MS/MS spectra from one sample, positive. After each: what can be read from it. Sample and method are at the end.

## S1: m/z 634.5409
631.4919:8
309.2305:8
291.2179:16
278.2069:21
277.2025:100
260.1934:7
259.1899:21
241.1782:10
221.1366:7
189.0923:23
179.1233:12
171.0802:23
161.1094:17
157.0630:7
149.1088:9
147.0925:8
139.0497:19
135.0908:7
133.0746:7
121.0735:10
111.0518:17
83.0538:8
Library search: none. Formula: undetermined. Low-mass fragments fit 139.0497 C6H7N2O2+, 135.0908 C8H11N2+. It comes off at 7.7 min.

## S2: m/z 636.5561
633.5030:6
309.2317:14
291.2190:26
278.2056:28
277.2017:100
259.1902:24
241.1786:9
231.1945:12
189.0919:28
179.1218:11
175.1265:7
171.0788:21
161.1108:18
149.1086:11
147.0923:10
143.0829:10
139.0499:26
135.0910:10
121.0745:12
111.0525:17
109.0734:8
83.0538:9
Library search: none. Formula: undetermined. Low-mass fragments fit 139.0499 C6H7N2O2+, 135.0910 C8H11N2+. It comes off at 8.1 min.

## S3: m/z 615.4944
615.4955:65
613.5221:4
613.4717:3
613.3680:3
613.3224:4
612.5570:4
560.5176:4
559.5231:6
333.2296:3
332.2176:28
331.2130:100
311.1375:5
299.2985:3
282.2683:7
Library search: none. Tentative formulas, best first: C34H67N2O7+ (score 0.08, explains 51%). It comes off at 8.7 min.

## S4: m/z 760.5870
760.5910:6
758.5883:9
672.5246:4
671.5234:8
603.5331:2
575.5031:4 [C37H67O4+]
500.3908:2
185.0566:6
184.0526:100
124.9716:2
Tentative composition C42H83NO8P+. Estimated probability 0.81. It comes off at 7.3 min.

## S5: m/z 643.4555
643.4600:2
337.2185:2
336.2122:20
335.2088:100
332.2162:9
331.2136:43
Tentative composition C37H64NaO7+. This scan alone may not settle the call. It comes off at 6.5 min.

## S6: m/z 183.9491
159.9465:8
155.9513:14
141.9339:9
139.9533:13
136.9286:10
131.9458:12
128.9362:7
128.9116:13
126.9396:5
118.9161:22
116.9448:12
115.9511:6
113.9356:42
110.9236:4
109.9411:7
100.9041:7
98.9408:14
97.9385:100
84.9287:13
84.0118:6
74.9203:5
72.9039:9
Reads as inorganic or metal-containing ion. Estimated probability 0.80. It comes off at 9.7 min.

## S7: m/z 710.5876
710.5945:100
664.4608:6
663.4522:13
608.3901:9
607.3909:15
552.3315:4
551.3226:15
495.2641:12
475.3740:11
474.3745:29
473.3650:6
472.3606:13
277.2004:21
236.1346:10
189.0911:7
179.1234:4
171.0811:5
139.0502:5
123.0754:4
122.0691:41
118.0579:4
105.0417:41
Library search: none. Formula: undetermined. Low-mass fragments fit 139.0502 C6H7N2O2+. It comes off at 7.7 min.

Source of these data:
Sample origin: Amanita silvicola
Mass spectrometer: impact HD
Study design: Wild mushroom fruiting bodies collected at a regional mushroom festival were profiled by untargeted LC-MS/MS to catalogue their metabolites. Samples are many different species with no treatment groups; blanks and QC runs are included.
Extract: methanol
Material: mushroom fruiting body tissue
Setting: wild collected, mushroom festival, rural
Data set: Mount Pisgah Mushrooms 2019 Samples
